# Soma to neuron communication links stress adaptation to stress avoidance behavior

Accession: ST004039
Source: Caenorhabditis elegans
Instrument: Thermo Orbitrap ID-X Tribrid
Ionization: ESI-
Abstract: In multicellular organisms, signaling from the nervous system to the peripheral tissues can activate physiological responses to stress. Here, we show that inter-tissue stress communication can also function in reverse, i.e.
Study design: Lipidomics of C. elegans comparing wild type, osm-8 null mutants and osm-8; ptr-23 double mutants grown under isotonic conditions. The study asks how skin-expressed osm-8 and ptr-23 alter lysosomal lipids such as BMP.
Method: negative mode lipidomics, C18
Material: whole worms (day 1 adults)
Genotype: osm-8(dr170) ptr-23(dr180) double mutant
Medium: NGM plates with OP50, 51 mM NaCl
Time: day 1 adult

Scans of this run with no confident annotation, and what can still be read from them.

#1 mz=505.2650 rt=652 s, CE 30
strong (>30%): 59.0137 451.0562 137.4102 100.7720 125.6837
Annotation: Ion formula probably C24H41O11-. Another ion of the same compound would help confirm this. Some main peaks are unassigned, so the spectrum may be mixed. The spectrum may be mixed.

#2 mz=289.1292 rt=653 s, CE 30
strong (>30%): 59.0138 [C2H3O2-]
medium (5-30%): 289.1289 [C13H21O7- precursor] 204.9757 58.0060 228.9768 97.0661 [C6H9O-] 113.0606 [C6H9O2-] 156.0988 87.0091 [C3H3O3-] 64.9212
Annotation: Ion formula probably C13H21O7-. Confidence 0.80. The spectrum may be mixed.

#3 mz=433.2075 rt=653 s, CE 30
strong (>30%): 59.0138 [C2H3O2-] 244.9765 87.0089 [C3H3O3-]
medium (5-30%): 57.0346 [C3H5O-] 99.0449 [C5H7O2-] 66.8858 207.8989 230.7985 331.3631 198.9526
Annotation: The ion is C20H33O10-. A better scan would help confirm this. Confidence 0.95. The spectrum may be mixed.

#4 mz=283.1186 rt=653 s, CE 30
strong (>30%): 83.0499 [C5H7O-] 239.2019 57.0345 [C3H5O-] 81.0340 [C5H5O-] 239.1663 65.8999
Annotation: The ion is C14H19O6-. A better scan would help confirm this. Confidence 0.94. The spectrum may be mixed.

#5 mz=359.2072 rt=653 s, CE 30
strong (>30%): 59.0139 [C2H3O2-]
medium (5-30%): 99.0453 [C5H7O2-] 97.0658 [C6H9O-] 73.0291 [C3H5O2-] 188.1711 161.0178 55.9104
Annotation: Ion formula probably C18H31O7-. Confidence 0.65. The spectrum may be mixed.

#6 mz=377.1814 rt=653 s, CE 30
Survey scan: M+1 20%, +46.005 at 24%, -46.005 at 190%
strong (>30%): 59.0136 [C2H3O2-] 57.0347 [C3H5O-] 130.9351 254.7472 314.7130 237.9300
Annotation: The ion is C17H29O9-. A better scan would help confirm this. Confidence 0.90.

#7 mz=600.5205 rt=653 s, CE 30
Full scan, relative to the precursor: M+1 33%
strong (>30%): 540.4990 [C33H66NO4- loss of C2H4O2]
medium (5-30%): 298.2776 310.2778 273.1049 328.2924 231.0816
Annotation: A weak lead: Cer 33:0;O3, C33H67NO4, [M+CH3COO]-. A better scan would help confirm this. Confidence 0.67.

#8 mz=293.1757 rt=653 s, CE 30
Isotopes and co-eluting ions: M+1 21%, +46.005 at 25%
strong (>30%): 193.1606 [C13H21O-] 293.1750 [C17H25O4- precursor] 249.1870 [C16H25O2- loss of CO2] 234.7646 105.0399
medium (5-30%): 70.0532
Annotation: Likely formula C17H26O4 ([M-H]-, ion C17H25O4-). Confidence 0.79.
